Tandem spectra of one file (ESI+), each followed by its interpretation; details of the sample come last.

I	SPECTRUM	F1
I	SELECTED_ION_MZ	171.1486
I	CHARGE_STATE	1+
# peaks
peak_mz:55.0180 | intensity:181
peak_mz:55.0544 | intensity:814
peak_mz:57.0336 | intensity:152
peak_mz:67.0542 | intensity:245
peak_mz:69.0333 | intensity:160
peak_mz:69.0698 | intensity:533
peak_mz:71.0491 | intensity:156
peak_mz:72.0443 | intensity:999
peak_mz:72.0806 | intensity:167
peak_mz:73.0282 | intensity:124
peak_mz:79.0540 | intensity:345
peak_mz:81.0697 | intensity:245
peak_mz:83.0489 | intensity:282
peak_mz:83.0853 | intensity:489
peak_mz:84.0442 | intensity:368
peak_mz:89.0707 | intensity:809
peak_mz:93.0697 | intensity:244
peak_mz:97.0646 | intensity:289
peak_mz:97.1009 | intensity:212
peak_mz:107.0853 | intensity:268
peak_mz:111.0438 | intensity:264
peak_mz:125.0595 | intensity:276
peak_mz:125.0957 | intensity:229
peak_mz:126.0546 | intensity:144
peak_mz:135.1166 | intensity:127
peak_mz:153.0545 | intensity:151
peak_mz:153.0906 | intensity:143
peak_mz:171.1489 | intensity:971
Best ion formula, uncertain: C9H19N2O+. RT = 0.1 min.
Peaks: m/z 171.1489 precursor; m/z 125.0957 C8H13O+ loss of CH6N2; m/z 107.0853 C8H11+ loss of CH8N2O; m/z 97.1009 C7H13+ loss of C2H6N2O; m/z 97.0646 C6H9O+ loss of C3H10N2; m/z 93.0697 C7H9+ loss of C2H10N2O; m/z 89.0707 C3H9N2O+ loss of C6H10; m/z 84.0442 C4H6NO+ loss of C5H13N; m/z 83.0853 C6H11+ loss of C3H8N2O; m/z 83.0489 C5H7O+ loss of C4H12N2; m/z 81.0697 C6H9+ loss of C3H10N2O; m/z 79.0540 C6H7+ loss of C3H12N2O; m/z 72.0806 C4H10N+ loss of C5H9NO; m/z 72.0443 C3H6NO+ loss of C6H13N; m/z 71.0491 C4H7O+ loss of C5H12N2; m/z 69.0698 C5H9+ loss of C4H10N2O; m/z 69.0333 C4H5O+ loss of C5H14N2; m/z 67.0542 C5H7+ loss of C4H12N2O; m/z 57.0336 C3H5O+ loss of C6H14N2; m/z 55.0544 C4H7+ loss of C5H12N2O; m/z 55.0180 C3H3O+ loss of C6H16N2

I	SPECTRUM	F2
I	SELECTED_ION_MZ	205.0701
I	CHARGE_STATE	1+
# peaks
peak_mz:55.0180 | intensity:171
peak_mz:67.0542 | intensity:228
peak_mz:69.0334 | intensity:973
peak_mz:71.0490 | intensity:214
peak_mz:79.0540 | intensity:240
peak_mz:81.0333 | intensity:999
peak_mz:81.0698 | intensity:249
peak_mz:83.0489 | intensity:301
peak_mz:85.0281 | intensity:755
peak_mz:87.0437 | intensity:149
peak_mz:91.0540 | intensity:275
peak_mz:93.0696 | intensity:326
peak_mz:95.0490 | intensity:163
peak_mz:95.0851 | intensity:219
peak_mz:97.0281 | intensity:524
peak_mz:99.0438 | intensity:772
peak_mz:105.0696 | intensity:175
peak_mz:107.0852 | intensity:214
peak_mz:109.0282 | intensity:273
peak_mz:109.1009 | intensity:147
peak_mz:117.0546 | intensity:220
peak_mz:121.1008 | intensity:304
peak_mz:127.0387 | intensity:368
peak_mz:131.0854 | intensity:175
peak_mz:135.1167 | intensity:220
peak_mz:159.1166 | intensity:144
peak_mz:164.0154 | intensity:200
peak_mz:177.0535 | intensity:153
Tentative formulas, best first: C8H13O6+ (88% of fragment height). Under C8H13O6+: assigned ions: 127.0387 C6H7O3+, 117.0546 C5H9O3+, 109.0282 C6H5O2+, 99.0438 C5H7O2+, 97.0281 C5H5O2+, 95.0490 C6H7O+, 93.0696 C7H9+, 91.0540 C7H7+, 87.0437 C4H7O2+, 85.0281 C4H5O2+, 83.0489 C5H7O+, 81.0698 C6H9+, 81.0333 C5H5O+, 79.0540 C6H7+, 71.0490 C4H7O+, 69.0334 C4H5O+, 67.0542 C5H7+, 55.0180 C3H3O+. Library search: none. RT = 0.1 min

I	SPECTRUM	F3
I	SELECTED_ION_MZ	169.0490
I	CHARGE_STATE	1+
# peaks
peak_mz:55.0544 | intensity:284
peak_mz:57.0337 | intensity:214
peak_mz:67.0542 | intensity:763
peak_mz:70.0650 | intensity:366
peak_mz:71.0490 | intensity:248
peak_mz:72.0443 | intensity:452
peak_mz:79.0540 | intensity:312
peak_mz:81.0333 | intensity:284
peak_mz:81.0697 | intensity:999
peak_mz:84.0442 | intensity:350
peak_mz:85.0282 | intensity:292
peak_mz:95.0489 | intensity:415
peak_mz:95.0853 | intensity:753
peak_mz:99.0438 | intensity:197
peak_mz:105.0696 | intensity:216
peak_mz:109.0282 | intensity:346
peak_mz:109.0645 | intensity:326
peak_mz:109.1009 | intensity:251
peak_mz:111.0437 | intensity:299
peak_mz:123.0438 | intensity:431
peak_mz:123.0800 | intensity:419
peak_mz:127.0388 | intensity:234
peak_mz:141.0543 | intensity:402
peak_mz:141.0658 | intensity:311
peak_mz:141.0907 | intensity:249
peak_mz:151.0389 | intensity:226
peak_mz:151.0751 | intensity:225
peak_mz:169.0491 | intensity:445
Losses from the precursor: CO to 141.0543, CH2O2 to 123.0438, C2H4O2 to 109.0282, C2H2O3 to 95.0489. By mass alone: 141.0543 C7H9O3+, 127.0388 C6H7O3+, 123.0438 C7H7O2+, 111.0437 C6H7O2+, 109.0645 C7H9O+, 109.0282 C6H5O2+, 99.0438 C5H7O2+, 95.0489 C6H7O+, 85.0282 C4H5O2+, 81.0697 C6H9+, 81.0333 C5H5O+, 79.0540 C6H7+, 71.0490 C4H7O+, 67.0542 C5H7+, 57.0337 C3H5O+, 55.0544 C4H7+. Formula: undetermined. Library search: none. RT = 0.1 min

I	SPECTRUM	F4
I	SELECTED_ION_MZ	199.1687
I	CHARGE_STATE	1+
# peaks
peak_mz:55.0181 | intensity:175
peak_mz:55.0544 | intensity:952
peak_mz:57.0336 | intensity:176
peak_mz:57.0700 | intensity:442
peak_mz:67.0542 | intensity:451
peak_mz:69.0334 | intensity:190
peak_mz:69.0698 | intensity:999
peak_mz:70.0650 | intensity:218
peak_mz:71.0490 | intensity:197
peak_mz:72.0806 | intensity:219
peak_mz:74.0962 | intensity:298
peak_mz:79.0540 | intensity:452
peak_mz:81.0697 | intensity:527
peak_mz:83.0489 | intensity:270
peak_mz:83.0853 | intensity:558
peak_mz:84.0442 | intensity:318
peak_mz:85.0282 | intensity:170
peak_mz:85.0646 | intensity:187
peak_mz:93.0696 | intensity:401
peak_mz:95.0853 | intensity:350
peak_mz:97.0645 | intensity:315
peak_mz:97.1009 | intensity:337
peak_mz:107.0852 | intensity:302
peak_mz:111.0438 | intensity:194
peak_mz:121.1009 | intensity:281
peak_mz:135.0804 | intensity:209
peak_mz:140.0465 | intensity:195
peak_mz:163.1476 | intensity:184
Losses from the precursor: 2 H2O to 163.1476. By mass alone: 97.1009 C7H13+, 97.0645 C6H9O+, 95.0853 C7H11+, 85.0646 C5H9O+, 85.0282 C4H5O2+, 83.0853 C6H11+, 83.0489 C5H7O+, 81.0697 C6H9+, 71.0490 C4H7O+, 69.0698 C5H9+, 69.0334 C4H5O+, 67.0542 C5H7+, 57.0700 C4H9+, 57.0336 C3H5O+, 55.0544 C4H7+, 55.0181 C3H3O+. Formula: undetermined. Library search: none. RT = 0.1 min

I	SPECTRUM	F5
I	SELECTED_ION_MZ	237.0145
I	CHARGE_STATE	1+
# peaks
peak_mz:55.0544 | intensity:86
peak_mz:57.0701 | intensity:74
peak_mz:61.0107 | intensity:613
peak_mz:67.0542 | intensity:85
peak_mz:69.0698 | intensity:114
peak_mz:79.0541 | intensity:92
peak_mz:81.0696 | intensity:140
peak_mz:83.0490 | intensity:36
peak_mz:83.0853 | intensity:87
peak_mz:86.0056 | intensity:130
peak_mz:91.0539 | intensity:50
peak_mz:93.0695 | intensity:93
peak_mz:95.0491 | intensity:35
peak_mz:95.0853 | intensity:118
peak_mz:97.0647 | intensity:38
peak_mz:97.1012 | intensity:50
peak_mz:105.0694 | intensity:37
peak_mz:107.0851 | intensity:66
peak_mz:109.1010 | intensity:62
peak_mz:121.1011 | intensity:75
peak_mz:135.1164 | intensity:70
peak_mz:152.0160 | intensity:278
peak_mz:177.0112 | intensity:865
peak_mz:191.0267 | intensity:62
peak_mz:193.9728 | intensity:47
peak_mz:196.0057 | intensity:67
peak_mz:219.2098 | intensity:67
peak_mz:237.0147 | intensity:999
[M+H]+ of C10H8N2OS2; best candidate, uncertain: 2-(4,5-dihydro-1,3-thiazol-2-yl)-1,3-benzothiazol-6-ol, Oc1ccc2nc(C3=NCCS3)sc2c1. Likely class: Benzothiazoles. RT = 0.1 min.
Possible structures for C10H8N2OS2 [M+H]+ (probability): 2-(4,5-dihydro-1,3-thiazol-2-yl)-1,3-benzothiazol-6-ol, Oc1ccc2nc(C3=NCCS3)sc2c1 51%; 2-(4,5-dihydro-1,3-thiazol-2-yl)-1,2-benzothiazol-3-one, O=c1c2ccccc2sn1C1=NCCS1 4%; 2-(4,5-dihydro-1,3-thiazol-2-yl)-1,3-benzothiazol-4-ol, Oc1cccc2sc(C3=NCCS3)nc12 4%; other 41%
Peaks: m/z 237.0147 precursor; m/z 191.0267 C9H7N2OS+ loss of CH2S; m/z 177.0112 C8H5N2OS+ loss of C2H4S; m/z 152.0160 C7H6NOS+ loss of C3H3NS; m/z 105.0694 C8H9+ loss of C2N2OS2; m/z 95.0491 C6H7O+ loss of C4H2N2S2; m/z 91.0539 C7H7+ loss of C3H2N2OS2; m/z 86.0056 C3H4NS+ loss of C7H5NOS; m/z 79.0541 C6H7+ loss of C4H2N2OS2; m/z 61.0107 C2H5S+ loss of C8H4N2OS

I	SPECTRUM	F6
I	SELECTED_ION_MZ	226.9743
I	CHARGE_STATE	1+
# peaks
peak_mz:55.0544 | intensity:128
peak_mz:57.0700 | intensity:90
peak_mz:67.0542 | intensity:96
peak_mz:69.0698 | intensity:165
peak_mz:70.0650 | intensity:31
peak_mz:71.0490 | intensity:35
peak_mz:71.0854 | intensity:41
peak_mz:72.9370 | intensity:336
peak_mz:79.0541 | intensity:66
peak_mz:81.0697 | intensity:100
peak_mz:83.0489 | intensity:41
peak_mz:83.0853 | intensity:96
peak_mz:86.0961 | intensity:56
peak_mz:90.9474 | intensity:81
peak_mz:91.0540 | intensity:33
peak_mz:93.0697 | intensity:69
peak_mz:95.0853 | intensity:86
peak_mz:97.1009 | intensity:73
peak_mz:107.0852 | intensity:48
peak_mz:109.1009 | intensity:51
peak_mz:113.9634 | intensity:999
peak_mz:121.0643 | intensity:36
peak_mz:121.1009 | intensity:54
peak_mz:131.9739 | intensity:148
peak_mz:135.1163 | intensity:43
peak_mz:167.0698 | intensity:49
Likely iron adduct ion: FeC6H7N2O4+. RT = 0.1 min

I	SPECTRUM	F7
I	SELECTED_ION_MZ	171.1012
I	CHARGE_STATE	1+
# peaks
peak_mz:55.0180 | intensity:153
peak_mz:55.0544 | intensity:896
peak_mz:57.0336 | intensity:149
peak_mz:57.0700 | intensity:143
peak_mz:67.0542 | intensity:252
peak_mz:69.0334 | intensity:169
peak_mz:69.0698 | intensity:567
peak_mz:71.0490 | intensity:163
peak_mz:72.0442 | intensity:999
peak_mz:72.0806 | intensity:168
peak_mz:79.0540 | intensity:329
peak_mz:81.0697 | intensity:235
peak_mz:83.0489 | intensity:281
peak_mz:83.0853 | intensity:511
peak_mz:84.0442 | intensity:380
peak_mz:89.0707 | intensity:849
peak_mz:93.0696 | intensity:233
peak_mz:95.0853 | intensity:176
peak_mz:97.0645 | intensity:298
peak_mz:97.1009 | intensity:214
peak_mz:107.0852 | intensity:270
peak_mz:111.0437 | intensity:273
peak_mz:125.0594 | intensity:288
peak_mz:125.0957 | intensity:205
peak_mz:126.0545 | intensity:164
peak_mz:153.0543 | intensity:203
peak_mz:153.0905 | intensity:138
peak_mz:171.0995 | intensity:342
C9H15O3+; most likely C9H14O3 as [M+H]+. No structure assigned. RT = 0.1 min.
Peaks: m/z 171.0995 precursor; m/z 153.0905 C9H13O2+ loss of H2O; m/z 125.0957 C8H13O+ loss of CH2O2; m/z 125.0594 C7H9O2+ loss of C2H6O; m/z 111.0437 C6H7O2+ loss of C3H8O; m/z 107.0852 C8H11+ loss of CH2O2 + H2O; m/z 97.1009 C7H13+ loss of C2H2O3; m/z 97.0645 C6H9O+ loss of C3H6O2; m/z 95.0853 C7H11+ loss of C2H4O3; m/z 93.0696 C7H9+ loss of C2H6O3; m/z 83.0853 C6H11+ loss of C3H4O3; m/z 83.0489 C5H7O+ loss of C4H8O2; m/z 81.0697 C6H9+ loss of C3H6O3; m/z 79.0540 C6H7+ loss of C3H8O3; m/z 71.0490 C4H7O+ loss of C5H8O2; m/z 69.0698 C5H9+ loss of C4H6O3; m/z 69.0334 C4H5O+ loss of C5H10O2; m/z 67.0542 C5H7+ loss of C4H8O3; m/z 57.0700 C4H9+ loss of C5H6O3; m/z 57.0336 C3H5O+ loss of C6H10O2; m/z 55.0544 C4H7+ loss of C5H8O3; m/z 55.0180 C3H3O+ loss of C6H12O2

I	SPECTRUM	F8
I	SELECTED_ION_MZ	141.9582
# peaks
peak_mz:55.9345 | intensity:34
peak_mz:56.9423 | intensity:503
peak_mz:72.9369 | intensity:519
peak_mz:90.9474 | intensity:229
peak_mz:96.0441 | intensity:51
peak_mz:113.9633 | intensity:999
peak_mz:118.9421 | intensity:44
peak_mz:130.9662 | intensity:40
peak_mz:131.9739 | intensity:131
Reads as inorganic or metal-containing ion. RT = 0.1 min

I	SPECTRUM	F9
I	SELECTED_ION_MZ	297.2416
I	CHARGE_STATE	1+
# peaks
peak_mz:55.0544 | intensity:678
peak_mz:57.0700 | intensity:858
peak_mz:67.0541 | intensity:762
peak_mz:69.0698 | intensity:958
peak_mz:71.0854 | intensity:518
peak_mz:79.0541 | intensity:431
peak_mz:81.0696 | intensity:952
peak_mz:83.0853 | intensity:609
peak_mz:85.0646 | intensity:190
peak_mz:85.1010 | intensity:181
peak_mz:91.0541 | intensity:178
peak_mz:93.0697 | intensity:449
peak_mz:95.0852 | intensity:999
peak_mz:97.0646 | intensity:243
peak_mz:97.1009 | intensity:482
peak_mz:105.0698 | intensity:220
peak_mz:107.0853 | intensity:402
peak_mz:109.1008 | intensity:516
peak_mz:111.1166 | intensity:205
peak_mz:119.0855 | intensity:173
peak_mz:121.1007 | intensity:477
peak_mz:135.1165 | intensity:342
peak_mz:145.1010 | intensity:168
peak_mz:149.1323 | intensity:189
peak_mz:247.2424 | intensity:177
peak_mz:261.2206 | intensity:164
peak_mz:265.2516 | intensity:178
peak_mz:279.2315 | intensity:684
A weak lead: FA 18:1;O2, C18H34O4, [M+H-H2O]+. RT = 0.1 min.
Peaks: m/z 279.2315 C18H31O2+ loss of H2O; m/z 261.2206 C18H29O+ loss of 2 H2O; m/z 149.1323 C11H17+ loss of C7H16O3; m/z 145.1010 C11H13+ loss of C7H20O3; m/z 135.1165 C10H15+ loss of C8H18O3; m/z 121.1007 C9H13+ loss of C9H20O3; m/z 119.0855 C9H11+ loss of C9H22O3; m/z 111.1166 C8H15+ loss of C10H18O3; m/z 109.1008 C8H13+ loss of C10H20O3; m/z 107.0853 C8H11+ loss of C10H22O3; m/z 105.0698 C8H9+ loss of C10H24O3; m/z 97.1009 C7H13+; m/z 97.0646 C6H9O+; m/z 95.0852 C7H11+; m/z 93.0697 C7H9+; m/z 91.0541 C7H7+; m/z 85.1010 C6H13+; m/z 85.0646 C5H9O+; m/z 83.0853 C6H11+; m/z 81.0696 C6H9+; m/z 79.0541 C6H7+; m/z 71.0854 C5H11+; m/z 69.0698 C5H9+; m/z 67.0541 C5H7+; m/z 57.0700 C4H9+; m/z 55.0544 C4H7+

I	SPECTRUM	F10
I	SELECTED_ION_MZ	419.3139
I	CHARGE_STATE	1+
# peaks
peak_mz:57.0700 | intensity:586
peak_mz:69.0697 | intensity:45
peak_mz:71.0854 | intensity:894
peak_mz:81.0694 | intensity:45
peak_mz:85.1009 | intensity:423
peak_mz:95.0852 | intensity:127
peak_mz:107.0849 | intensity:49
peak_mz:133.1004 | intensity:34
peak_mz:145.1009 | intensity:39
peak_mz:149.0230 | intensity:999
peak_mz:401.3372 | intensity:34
C26H43O4+; most likely C26H42O4 as [M+H]+. No structure assigned. Likely class: Benzene and substituted derivatives. RT = 0.1 min.
Possible structures for C26H42O4 [M+H]+ (probability): Diisononyl phthalate, CC(C)CCCCCCOC(=O)c1ccccc1C(=O)OCCCCCCC(C)C 30%; Bis(3,5,5-trimethylhexyl) phthalate, CC(CCOC(=O)c1ccccc1C(=O)OCCC(C)CC(C)(C)C)CC(C)(C)C 5%; bis(2,4-dimethylheptyl) benzene-1,2-dicarboxylate, CCCC(C)CC(C)COC(=O)c1ccccc1C(=O)OCC(C)CC(C)CCC 3%; other 62%
Peaks: m/z 149.0230 C8H5O3+; m/z 107.0849 C8H11+; m/z 95.0852 C7H11+; m/z 85.1009 C6H13+; m/z 81.0694 C6H9+; m/z 71.0854 C5H11+; m/z 69.0697 C5H9+; m/z 57.0700 C4H9+

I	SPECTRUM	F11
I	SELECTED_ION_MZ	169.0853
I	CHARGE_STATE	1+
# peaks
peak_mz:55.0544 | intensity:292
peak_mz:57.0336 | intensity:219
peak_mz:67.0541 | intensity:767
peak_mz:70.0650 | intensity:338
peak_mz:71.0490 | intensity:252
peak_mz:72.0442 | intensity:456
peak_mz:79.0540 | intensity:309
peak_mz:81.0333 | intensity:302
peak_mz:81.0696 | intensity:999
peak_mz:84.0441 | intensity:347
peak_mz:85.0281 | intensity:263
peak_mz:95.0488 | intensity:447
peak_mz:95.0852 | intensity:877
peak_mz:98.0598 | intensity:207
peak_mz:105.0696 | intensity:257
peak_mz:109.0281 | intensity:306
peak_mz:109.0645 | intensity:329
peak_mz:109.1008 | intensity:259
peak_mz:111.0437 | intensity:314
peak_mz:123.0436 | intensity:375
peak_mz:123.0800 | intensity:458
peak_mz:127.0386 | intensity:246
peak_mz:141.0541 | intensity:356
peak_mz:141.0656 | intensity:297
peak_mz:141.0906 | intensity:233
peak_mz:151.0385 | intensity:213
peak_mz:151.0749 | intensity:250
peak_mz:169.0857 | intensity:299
Losses from the precursor: C2H4 to 141.0541, CH2O2 to 123.0800, C2H6O to 123.0436, C2H2O3 to 95.0852. By mass alone: 141.0906 C8H13O2+, 141.0656 C6H9N2O2+, 141.0541 C7H9O3+, 127.0386 C6H7O3+, 123.0800 C8H11O+, 123.0436 C7H7O2+, 111.0437 C6H7O2+, 109.1008 C8H13+, 109.0645 C7H9O+, 109.0281 C6H5O2+, 105.0696 C8H9+, 98.0598 C5H8NO+, 95.0852 C7H11+, 95.0488 C6H7O+, 85.0281 C4H5O2+, 81.0696 C6H9+, 81.0333 C5H5O+, 79.0540 C6H7+, 71.0490 C4H7O+, 67.0541 C5H7+, 57.0336 C3H5O+, 55.0544 C4H7+. Formula: undetermined. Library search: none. RT = 0.1 min

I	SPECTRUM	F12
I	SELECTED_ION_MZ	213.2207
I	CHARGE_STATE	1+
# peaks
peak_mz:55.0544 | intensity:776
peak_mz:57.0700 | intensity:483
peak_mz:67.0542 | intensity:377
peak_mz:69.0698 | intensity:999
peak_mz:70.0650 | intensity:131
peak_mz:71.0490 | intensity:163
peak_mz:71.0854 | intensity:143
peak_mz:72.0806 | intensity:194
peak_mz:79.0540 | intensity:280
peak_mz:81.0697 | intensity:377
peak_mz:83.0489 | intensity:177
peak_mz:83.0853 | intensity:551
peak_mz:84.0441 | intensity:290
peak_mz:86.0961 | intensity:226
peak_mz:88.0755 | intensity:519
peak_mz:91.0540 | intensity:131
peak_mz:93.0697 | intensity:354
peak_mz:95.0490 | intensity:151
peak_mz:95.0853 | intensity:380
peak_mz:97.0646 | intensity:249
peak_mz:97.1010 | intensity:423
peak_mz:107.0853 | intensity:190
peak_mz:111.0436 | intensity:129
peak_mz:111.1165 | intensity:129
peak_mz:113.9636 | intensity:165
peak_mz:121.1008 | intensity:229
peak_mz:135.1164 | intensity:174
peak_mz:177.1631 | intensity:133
By mass alone: 111.1165 C8H15+, 97.1010 C7H13+, 83.0853 C6H11+, 71.0854 C5H11+, 71.0490 C4H7O+, 69.0698 C5H9+, 57.0700 C4H9+, 55.0544 C4H7+. Formula: undetermined. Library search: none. RT = 0.1 min

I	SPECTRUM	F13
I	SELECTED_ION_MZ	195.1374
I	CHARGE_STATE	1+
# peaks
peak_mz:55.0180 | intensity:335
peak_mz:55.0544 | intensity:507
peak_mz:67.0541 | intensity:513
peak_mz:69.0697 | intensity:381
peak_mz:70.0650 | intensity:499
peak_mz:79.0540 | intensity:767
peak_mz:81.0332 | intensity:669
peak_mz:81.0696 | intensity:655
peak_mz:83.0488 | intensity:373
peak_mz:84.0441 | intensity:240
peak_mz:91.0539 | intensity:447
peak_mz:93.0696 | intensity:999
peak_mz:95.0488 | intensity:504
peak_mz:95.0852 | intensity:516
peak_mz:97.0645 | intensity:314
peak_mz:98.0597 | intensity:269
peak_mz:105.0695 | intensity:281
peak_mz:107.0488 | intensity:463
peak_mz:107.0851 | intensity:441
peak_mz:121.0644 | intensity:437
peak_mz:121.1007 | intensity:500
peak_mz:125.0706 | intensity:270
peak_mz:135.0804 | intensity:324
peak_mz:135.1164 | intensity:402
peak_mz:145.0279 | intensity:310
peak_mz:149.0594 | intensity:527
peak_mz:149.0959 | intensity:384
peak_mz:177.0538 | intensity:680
Losses from the precursor: C2H6O to 149.0959, C2H4O2 to 135.1164. By mass alone: 149.0959 C10H13O+, 135.1164 C10H15+, 135.0804 C9H11O+, 125.0706 C6H9N2O+, 121.1007 C9H13+, 121.0644 C8H9O+, 107.0851 C8H11+, 107.0488 C7H7O+, 105.0695 C8H9+, 97.0645 C6H9O+, 95.0852 C7H11+, 95.0488 C6H7O+, 93.0696 C7H9+, 91.0539 C7H7+, 83.0488 C5H7O+, 81.0696 C6H9+, 81.0332 C5H5O+, 79.0540 C6H7+, 69.0697 C5H9+, 67.0541 C5H7+, 55.0544 C4H7+, 55.0180 C3H3O+. Formula: undetermined. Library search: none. RT = 0.1 min

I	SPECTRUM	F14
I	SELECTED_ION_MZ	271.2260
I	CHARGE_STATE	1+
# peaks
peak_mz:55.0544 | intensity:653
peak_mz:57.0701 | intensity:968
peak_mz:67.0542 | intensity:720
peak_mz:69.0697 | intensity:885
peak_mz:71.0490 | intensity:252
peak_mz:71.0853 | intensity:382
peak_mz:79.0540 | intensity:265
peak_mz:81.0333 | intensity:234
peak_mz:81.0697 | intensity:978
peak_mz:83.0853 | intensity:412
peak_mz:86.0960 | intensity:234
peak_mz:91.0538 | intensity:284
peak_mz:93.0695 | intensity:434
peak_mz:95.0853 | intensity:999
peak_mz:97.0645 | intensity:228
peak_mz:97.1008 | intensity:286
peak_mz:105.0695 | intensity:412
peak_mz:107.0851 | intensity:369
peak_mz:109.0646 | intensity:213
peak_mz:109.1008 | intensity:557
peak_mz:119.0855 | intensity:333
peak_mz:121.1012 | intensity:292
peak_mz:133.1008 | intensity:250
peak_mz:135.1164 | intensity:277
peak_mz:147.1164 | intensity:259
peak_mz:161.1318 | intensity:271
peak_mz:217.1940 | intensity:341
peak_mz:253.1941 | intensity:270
Losses from the precursor: 3 H2O to 217.1940. By mass alone: 109.1008 C8H13+, 97.1008 C7H13+, 97.0645 C6H9O+, 95.0853 C7H11+, 83.0853 C6H11+, 81.0697 C6H9+, 71.0853 C5H11+, 71.0490 C4H7O+, 69.0697 C5H9+, 67.0542 C5H7+, 57.0701 C4H9+, 55.0544 C4H7+. Formula: undetermined. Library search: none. RT = 0.1 min

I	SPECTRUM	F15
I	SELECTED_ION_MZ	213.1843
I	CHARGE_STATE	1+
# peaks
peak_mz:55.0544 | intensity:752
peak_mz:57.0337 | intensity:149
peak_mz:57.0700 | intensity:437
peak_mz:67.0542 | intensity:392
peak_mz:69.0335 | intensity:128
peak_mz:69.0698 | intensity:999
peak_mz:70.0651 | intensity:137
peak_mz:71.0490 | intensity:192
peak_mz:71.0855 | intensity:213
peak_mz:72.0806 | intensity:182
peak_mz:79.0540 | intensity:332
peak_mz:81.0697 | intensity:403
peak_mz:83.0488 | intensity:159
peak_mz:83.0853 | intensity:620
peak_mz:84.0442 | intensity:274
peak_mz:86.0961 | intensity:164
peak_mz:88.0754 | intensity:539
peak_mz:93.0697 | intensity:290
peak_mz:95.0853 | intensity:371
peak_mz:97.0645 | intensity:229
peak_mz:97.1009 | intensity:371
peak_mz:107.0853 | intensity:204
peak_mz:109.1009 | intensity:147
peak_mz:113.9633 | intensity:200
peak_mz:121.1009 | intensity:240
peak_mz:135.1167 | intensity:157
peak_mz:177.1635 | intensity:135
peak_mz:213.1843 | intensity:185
Losses from the precursor: 2 H2O to 177.1635. By mass alone: 109.1009 C8H13+, 97.1009 C7H13+, 97.0645 C6H9O+, 95.0853 C7H11+, 83.0853 C6H11+, 83.0488 C5H7O+, 81.0697 C6H9+, 71.0855 C5H11+, 71.0490 C4H7O+, 69.0698 C5H9+, 69.0335 C4H5O+, 67.0542 C5H7+, 57.0700 C4H9+, 57.0337 C3H5O+, 55.0544 C4H7+. Formula: undetermined. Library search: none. RT = 0.1 min

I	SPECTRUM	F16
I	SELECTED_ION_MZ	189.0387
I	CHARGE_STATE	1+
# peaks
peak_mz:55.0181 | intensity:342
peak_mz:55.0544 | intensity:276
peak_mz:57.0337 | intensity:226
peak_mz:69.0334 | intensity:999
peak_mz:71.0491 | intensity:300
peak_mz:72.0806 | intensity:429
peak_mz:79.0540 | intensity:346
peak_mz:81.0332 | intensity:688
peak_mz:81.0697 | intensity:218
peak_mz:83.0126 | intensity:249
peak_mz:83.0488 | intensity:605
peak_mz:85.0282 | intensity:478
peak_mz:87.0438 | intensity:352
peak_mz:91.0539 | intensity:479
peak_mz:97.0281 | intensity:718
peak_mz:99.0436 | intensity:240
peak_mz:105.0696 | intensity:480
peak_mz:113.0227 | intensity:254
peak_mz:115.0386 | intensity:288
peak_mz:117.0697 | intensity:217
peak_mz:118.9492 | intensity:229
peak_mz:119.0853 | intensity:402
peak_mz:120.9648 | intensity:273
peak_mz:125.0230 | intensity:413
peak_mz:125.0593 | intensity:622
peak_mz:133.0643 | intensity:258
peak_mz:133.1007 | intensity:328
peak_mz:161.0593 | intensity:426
Best ion formula, uncertain: C7H9O6+. This spectrum alone may not be enough to confirm it. RT = 0.1 min.
Peaks: m/z 125.0230 C6H5O3+ loss of CH2O2 + H2O; m/z 115.0386 C5H7O3+ loss of C2H2O3; m/z 113.0227 C5H5O3+ loss of C2H4O3; m/z 99.0436 C5H7O2+ loss of C2H2O4; m/z 97.0281 C5H5O2+ loss of C2H4O4; m/z 87.0438 C4H7O2+ loss of C3H2O4; m/z 85.0282 C4H5O2+ loss of C3H4O4; m/z 83.0488 C5H7O+ loss of C2H2O5; m/z 83.0126 C4H3O2+ loss of C3H6O4; m/z 81.0332 C5H5O+ loss of C2H4O5; m/z 71.0491 C4H7O+ loss of C3H2O5; m/z 69.0334 C4H5O+ loss of C3H4O5; m/z 57.0337 C3H5O+ loss of C4H4O5; m/z 55.0544 C4H7+ loss of C3H2O6; m/z 55.0181 C3H3O+ loss of C4H6O5

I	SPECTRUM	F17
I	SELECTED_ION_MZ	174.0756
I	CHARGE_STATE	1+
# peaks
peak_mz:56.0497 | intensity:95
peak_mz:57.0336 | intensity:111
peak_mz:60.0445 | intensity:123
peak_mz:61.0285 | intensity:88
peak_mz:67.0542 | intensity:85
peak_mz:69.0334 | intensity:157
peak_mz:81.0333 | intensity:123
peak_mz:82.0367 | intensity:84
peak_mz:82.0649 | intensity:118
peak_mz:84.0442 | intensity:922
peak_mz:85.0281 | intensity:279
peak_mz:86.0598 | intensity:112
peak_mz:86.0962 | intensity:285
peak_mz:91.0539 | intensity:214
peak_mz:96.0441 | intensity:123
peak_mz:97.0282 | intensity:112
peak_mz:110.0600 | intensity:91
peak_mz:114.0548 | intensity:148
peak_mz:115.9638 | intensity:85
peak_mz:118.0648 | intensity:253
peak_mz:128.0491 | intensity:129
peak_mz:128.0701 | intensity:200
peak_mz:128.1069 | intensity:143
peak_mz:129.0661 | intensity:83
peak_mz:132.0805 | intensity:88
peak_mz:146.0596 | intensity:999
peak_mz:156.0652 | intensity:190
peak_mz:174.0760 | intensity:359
Composition C7H12NO4+; not identified further. RT = 0.1 min.
Peaks: m/z 174.0760 precursor; m/z 156.0652 C7H10NO3+ loss of H2O; m/z 128.0701 C6H10NO2+ loss of CH2O2; m/z 114.0548 C5H8NO2+ loss of C2H4O2; m/z 110.0600 C6H8NO+ loss of CH2O2 + H2O; m/z 97.0282 C5H5O2+ loss of C2H7NO2; m/z 96.0441 C5H6NO+ loss of C2H6O3; m/z 86.0962 C5H12N+ loss of C2O4; m/z 86.0598 C4H8NO+ loss of C3H4O3; m/z 85.0281 C4H5O2+ loss of C3H7NO2; m/z 84.0442 C4H6NO+ loss of C3H6O3; m/z 82.0649 C5H8N+ loss of C2H4O4; m/z 81.0333 C5H5O+ loss of C2H7NO3; m/z 69.0334 C4H5O+ loss of C3H7NO3; m/z 67.0542 C5H7+ loss of C2H5NO4; m/z 61.0285 C2H5O2+ loss of C5H7NO2; m/z 60.0445 C2H6NO+ loss of C5H6O3; m/z 57.0336 C3H5O+ loss of C4H7NO3; m/z 56.0497 C3H6N+ loss of C4H6O4

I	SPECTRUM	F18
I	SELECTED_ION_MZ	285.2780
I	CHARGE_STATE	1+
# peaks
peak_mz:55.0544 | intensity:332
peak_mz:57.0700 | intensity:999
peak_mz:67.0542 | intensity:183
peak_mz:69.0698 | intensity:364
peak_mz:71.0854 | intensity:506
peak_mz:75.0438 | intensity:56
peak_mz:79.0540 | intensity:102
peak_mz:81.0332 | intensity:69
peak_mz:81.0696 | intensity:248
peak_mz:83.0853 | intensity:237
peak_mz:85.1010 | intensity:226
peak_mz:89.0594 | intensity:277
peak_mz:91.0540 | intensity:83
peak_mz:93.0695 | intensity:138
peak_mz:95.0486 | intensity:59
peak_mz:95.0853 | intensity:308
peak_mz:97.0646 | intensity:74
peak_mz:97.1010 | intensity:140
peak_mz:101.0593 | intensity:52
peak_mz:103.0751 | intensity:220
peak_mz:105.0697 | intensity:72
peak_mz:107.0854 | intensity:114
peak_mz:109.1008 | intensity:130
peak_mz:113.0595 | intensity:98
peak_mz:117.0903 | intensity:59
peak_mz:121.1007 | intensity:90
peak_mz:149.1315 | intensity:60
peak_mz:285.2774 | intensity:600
Tentatively stearic acid, CCCCCCCCCCCCCCCCCC(=O)O or a related isomer (C18H36O2, [M+H]+). Likely class: Fatty Acyls. RT = 0.1 min.
Possible structures for C18H36O2 [M+H]+ (probability): stearic acid, CCCCCCCCCCCCCCCCCC(=O)O 51%; ethyl hexadecanoate, CCCCCCCCCCCCCCCC(=O)OCC 6%; other 43%
Peaks: m/z 285.2774 precursor; m/z 149.1315 C11H17+ loss of C7H20O2; m/z 121.1007 C9H13+ loss of C9H24O2; m/z 117.0903 C6H13O2+ loss of C12H24; m/z 109.1008 C8H13+ loss of C10H24O2; m/z 107.0854 C8H11+ loss of C10H26O2; m/z 103.0751 C5H11O2+ loss of C13H26; m/z 101.0593 C5H9O2+ loss of C13H28; m/z 97.1010 C7H13+ loss of C11H24O2; m/z 97.0646 C6H9O+ loss of C12H28O; m/z 95.0853 C7H11+ loss of C11H26O2; m/z 93.0695 C7H9+ loss of C11H28O2; m/z 85.1010 C6H13+; m/z 83.0853 C6H11+; m/z 81.0696 C6H9+; m/z 79.0540 C6H7+; m/z 75.0438 C3H7O2+; m/z 71.0854 C5H11+; m/z 69.0698 C5H9+; m/z 67.0542 C5H7+; m/z 57.0700 C4H9+; m/z 55.0544 C4H7+

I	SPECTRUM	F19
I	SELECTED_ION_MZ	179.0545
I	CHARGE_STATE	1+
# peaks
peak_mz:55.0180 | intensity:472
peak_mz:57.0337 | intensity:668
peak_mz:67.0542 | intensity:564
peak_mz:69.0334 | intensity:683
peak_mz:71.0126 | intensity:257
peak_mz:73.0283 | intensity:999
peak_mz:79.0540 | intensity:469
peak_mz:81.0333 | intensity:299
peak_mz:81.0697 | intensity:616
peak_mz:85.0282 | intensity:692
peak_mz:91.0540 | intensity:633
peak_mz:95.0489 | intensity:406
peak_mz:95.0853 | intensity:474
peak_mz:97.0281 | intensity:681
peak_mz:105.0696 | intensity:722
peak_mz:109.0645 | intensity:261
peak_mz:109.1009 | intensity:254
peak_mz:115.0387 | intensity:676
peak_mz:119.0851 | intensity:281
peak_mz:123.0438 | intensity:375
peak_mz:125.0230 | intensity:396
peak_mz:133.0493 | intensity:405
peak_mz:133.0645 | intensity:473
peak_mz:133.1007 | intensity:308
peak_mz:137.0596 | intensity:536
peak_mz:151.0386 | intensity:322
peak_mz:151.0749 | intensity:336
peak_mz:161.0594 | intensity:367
C6H11O6+; most likely C6H10O6 as [M+H]+. No structure assigned. RT = 0.1 min

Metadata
Species: Mus musculus
Instrument: Q Exactive
Sample: material: stomach tissue; method: C8 reverse phase, positive ESI, Q Exactive Plus, ddMS2
Study: Mice GIMap Stomach Positive
Accession: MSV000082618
